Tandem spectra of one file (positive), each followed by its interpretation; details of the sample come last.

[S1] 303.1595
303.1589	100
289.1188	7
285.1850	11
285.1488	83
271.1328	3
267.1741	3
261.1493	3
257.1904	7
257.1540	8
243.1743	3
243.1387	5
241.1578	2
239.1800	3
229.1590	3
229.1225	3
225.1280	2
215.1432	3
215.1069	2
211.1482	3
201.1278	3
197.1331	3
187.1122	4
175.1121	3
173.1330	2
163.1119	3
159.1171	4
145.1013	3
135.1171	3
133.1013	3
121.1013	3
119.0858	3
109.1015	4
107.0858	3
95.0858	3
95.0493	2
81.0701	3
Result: Ion formula C18H23O4+; adduct and structure open. A better scan would help confirm this. Confidence 0.97. Retention time: 16.7 min.
Fragment ions: 107.0858 = C8H11+ | 109.1015 = C8H13+ | 133.1013 = C10H13+ | 159.1171 = C12H15+ | 187.1122 = C13H15O+ | 197.1331 = C15H17+ | 229.1225 = C15H17O2+ loss of C3H6O2 | 229.1590 = C16H21O+ loss of C2H2O3 | 243.1387 = C16H19O2+ loss of C2H4O2 | 257.1540 = C17H21O2+ loss of CH2O2 | 285.1488 = C18H21O3+ loss of H2O | 303.1589 = precursor

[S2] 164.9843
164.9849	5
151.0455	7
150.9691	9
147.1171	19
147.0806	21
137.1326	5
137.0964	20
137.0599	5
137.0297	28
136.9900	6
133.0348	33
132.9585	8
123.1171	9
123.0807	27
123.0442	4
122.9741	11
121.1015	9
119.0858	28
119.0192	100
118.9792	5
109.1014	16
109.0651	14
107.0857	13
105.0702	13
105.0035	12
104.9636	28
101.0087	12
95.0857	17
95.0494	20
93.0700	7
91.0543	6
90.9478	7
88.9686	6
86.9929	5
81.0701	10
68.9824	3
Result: Probably not a sample metabolite as such: iron adduct ion, FeC3H9O4+. A better scan would help confirm this. Confidence 0.95. Retention time: 16.8 min.

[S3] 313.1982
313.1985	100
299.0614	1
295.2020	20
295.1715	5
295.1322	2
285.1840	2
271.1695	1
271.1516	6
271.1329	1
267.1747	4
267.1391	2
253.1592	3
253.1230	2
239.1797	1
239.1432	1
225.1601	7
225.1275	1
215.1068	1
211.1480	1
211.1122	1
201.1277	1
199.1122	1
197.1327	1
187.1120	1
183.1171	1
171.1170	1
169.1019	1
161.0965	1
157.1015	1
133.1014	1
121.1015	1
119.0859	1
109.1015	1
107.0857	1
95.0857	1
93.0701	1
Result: Best ion formula, uncertain: C15H30NaO5+. This ion alone may not settle the call. Retention time: 16.8 min.

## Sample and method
MS platform: Q Exactive HF
Preparation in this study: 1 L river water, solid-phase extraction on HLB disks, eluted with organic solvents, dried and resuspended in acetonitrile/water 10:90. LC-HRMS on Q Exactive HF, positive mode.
Setting: river, Luxembourg monitoring
Extract: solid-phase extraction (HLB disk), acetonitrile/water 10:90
Method: LC-HRMS Q Exactive HF, positive mode
Material: river surface water
Project: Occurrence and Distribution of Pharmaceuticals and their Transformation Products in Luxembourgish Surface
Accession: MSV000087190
